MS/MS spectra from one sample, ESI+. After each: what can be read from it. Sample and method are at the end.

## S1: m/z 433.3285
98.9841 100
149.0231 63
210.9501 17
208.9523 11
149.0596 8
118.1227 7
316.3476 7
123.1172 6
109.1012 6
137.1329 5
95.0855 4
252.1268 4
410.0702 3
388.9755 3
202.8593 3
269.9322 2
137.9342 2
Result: Tentative composition C27H45O4+. tR 43.7 min.

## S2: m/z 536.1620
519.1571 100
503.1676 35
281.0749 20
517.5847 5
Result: Reads as siloxane background ion. A better scan would help confirm this. (p = 0.93). tR 43.7 min.

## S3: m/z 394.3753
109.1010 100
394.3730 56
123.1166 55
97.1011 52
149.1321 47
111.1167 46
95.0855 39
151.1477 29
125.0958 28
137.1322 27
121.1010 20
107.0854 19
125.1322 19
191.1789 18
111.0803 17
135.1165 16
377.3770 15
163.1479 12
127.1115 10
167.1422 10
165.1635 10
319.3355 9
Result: By mass alone: 163.1479 C12H19+, 137.1322 C10H17+, 125.1322 C9H17+, 123.1166 C9H15+, 121.1010 C9H13+, 111.1167 C8H15+, 109.1010 C8H13+, 107.0854 C8H11+, 97.1011 C7H13+, 95.0855 C7H11+. No formula scored well. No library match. tR 44.0 min.

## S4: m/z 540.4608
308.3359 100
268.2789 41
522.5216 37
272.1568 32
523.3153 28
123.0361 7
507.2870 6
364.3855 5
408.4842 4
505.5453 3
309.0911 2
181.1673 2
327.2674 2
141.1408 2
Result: Composition C32H62NO5+; not identified further. A better scan would help confirm this. tR 44.0 min.

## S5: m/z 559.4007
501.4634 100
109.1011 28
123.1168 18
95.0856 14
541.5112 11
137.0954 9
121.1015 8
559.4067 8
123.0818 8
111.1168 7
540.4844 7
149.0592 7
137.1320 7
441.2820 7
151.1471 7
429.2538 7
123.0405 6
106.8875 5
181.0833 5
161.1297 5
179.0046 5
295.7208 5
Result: By mass alone: 123.1168 C9H15+, 123.0818 C8H11O+, 121.1015 C9H13+, 111.1168 C8H15+, 109.1011 C8H13+, 95.0856 C7H11+. No formula scored well. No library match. tR 44.2 min.

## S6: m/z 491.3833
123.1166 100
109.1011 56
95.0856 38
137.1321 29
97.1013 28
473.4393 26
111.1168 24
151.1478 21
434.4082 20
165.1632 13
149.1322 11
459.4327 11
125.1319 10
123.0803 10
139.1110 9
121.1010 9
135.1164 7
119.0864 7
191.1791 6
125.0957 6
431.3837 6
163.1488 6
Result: By mass alone: 163.1488 C12H19+, 151.1478 C11H19+, 149.1322 C11H17+, 125.1319 C9H17+, 123.1166 C9H15+, 121.1010 C9H13+, 119.0864 C9H11+, 111.1168 C8H15+, 109.1011 C8H13+, 97.1013 C7H13+, 95.0856 C7H11+. Tentative formulas, best first: C29H51N2O4+ 0.28. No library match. tR 44.3 min.

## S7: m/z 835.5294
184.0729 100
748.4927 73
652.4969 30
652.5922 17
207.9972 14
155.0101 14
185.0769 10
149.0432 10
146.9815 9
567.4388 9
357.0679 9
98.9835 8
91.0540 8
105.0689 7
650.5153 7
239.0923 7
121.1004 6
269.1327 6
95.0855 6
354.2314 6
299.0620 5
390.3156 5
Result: By mass alone: 95.0855 C7H11+, 91.0540 C7H7+. No formula scored well. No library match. tR 44.3 min.

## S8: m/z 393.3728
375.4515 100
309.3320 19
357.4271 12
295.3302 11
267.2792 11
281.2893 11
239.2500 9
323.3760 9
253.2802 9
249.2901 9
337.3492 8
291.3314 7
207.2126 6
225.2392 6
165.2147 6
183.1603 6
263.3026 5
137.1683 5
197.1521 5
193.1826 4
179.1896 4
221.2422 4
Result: Tentative composition C26H49O2+. A better scan would help confirm this. Some main peaks are unassigned, so the spectrum may be mixed. tR 44.5 min.

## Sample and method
Organism or sample type: Homo sapiens
Instrument: LTQ Orbitrap Velos
Sample: material: primary lung fibroblasts; method: lipidomics LC-MS/MS, HSST3 column, positive mode; time: 24 h; treatment: mock infection (control)
Dataset: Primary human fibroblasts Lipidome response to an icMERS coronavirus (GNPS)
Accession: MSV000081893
